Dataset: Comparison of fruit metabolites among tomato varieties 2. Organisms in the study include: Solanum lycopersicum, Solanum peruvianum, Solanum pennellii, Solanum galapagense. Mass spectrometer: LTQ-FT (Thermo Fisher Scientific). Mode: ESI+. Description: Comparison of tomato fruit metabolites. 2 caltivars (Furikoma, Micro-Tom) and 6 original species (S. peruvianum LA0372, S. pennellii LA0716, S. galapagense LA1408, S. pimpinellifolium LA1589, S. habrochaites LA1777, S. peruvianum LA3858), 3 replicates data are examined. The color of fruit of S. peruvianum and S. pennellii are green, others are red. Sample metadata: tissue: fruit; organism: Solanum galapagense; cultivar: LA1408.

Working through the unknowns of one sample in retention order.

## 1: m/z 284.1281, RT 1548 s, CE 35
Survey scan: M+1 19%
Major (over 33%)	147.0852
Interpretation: Reads as siloxane background ion. This scan alone may not settle the call.

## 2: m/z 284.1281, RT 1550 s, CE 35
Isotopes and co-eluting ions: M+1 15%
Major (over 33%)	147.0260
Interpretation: Reads as siloxane background ion. This scan alone may not settle the call.

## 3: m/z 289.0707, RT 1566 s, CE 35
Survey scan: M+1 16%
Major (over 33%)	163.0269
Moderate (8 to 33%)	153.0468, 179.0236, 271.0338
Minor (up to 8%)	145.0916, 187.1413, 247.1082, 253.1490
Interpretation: Composition C15H13O6+; not identified further. This scan alone may not settle the call. Some main peaks are unassigned, so the spectrum may be mixed.

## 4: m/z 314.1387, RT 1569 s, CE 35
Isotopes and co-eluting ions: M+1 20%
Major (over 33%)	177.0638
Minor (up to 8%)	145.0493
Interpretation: Best ion formula, uncertain: C18H20NO4+. This scan alone may not settle the call. Some main peaks are unassigned, so the spectrum may be mixed.

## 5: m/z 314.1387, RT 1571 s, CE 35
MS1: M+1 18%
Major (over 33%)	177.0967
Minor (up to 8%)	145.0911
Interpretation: Best ion formula, uncertain: C18H20NO4+. This scan alone may not settle the call. Some main peaks are unassigned, so the spectrum may be mixed.

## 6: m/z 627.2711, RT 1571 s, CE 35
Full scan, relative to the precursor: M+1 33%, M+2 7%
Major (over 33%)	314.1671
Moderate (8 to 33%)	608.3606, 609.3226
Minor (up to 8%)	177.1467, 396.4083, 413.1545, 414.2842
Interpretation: Tentatively feruloyltyramine, COc1cc(C=CC(=O)NCCc2ccc(O)cc2)ccc1O or a related isomer (C18H19NO4, [2M+H]+). Another ion of the same compound would help confirm this.

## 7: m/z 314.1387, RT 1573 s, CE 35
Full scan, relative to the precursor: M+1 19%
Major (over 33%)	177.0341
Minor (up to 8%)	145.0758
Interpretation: Best ion formula, uncertain: C18H20NO4+. This scan alone may not settle the call. Some main peaks are unassigned, so the spectrum may be mixed.

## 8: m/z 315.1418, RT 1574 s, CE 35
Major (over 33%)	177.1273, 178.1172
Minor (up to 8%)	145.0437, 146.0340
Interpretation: Best ion formula, uncertain: C18H20NO4+. What was isolated is the M+1 isotope of that ion.

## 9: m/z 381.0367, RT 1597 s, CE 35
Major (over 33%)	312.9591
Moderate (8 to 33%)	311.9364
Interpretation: Reads as inorganic or metal-containing ion.

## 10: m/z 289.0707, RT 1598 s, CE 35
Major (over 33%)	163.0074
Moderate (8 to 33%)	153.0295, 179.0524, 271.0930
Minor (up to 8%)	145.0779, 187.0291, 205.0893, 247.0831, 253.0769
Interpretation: Composition C15H13O6+; not identified further. This scan alone may not settle the call. Some main peaks are unassigned, so the spectrum may be mixed.

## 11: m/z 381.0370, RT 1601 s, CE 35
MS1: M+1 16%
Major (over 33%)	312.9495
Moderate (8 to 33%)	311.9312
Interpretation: Reads as inorganic or metal-containing ion. This scan alone may not settle the call.

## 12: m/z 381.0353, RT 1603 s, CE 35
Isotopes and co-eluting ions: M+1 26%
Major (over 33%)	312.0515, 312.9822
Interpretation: Reads as inorganic or metal-containing ion. This scan alone may not settle the call.

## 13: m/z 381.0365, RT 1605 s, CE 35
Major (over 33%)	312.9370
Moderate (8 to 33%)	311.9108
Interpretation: Reads as inorganic or metal-containing ion. This scan alone may not settle the call.

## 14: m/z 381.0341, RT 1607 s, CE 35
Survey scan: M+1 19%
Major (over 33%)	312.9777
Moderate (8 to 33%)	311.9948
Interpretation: Reads as inorganic or metal-containing ion. This scan alone may not settle the call.

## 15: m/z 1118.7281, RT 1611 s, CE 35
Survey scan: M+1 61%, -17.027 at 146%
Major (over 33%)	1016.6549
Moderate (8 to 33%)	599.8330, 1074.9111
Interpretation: Tentatively Aureobasidin A, CCC(C)C1NC(=O)C2CCCN2C(=O)C(Cc2ccccc2)N(C)C(=O)C(Cc2ccccc2)NC(=O)C(C(C)C)N(C)C(=O)C(C(C)CC)OC(=O)C(C(C)(C)O)N(C)C(=O)C(CC(C)C)NC(=O)C(C(C)C)N(C)C1=O or a related isomer (C60H92N8O11, [M+NH4]+). Another ion of the same compound would help confirm this.
